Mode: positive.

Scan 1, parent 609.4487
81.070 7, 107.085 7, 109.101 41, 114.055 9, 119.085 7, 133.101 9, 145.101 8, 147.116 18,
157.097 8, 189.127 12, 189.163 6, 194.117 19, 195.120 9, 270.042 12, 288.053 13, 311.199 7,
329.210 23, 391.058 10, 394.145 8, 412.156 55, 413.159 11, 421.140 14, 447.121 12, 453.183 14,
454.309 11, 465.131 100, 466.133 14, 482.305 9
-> Ion formula C39H61O5+; adduct and structure open. A better scan would help confirm this. Some main peaks are unassigned, so the spectrum may be mixed. Retention 10.2 min.

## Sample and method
Instrument: Q Exactive
Run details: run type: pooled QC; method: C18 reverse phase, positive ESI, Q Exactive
Data set: Chemical and Genetic Fungal Diversity
